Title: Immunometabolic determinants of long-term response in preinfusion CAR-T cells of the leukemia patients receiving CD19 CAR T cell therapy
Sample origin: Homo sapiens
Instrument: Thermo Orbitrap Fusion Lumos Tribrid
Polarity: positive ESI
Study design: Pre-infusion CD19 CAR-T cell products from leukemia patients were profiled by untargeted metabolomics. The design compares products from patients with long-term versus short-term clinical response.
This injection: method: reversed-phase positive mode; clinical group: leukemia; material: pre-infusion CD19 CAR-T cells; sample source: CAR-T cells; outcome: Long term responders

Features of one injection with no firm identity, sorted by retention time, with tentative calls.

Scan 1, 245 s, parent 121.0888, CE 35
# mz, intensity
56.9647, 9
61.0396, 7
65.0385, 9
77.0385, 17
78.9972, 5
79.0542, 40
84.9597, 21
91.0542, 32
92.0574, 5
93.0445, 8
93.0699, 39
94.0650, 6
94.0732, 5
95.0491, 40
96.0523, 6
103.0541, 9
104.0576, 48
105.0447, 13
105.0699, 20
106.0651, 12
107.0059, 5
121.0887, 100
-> Fragments with one fitting formula: 106.0651 C7H8N+, 105.0699 C8H9+, 94.0650 C6H8N+, 93.0699 C7H9+, 91.0542 C7H7+, 79.0542 C6H7+, 77.0385 C6H5+, 65.0385 C5H5+.

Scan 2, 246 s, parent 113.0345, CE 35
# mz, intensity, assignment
55.0178, 2, C3H3O+ (loss of CH2N2O)
55.0542, 2, 
56.0494, 11, 
57.0334, 3, C3H5O+ (loss of CN2O)
58.0650, 3, 
65.0384, 3, 
67.0541, 13, 
68.0130, 5, C3H2NO+ (loss of CH3NO)
68.0494, 4, 
69.0446, 11, C3H5N2+ (loss of CO2)
70.0286, 37, C3H4NO+ (loss of HNCO)
70.0650, 5, 
71.0127, 1, 
71.0490, 5, 
71.0602, 3, 
83.0604, 2, 
84.0681, 4, 
84.0807, 10, 
85.0397, 3, C3H5N2O+ (loss of CO)
85.0648, 3, 
85.0759, 10, 
90.0008, 2, 
95.0239, 5, C4H3N2O+ (loss of H2O)
95.0490, 4, 
95.0604, 2, 
95.0854, 3, 
96.0079, 37, C4H2NO2+ (loss of NH3)
113.0345, 100, C4H5N2O2+ precursor
-> Tentatively Uracil, O=c1cc[nH]c(=O)[nH]1 (C4H4N2O2, [M+H]+). Estimated probability 0.63. The spectrum may be mixed.
Ranked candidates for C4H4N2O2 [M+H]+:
- 63% Uracil, O=c1cc[nH]c(=O)[nH]1
- 37% not listed

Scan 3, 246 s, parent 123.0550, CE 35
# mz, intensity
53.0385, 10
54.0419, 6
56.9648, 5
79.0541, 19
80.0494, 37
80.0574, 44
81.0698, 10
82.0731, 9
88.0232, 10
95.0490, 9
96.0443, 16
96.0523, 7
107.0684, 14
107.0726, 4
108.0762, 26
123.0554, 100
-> Composition C6H7N2O+; not identified further. The spectrum may be mixed.
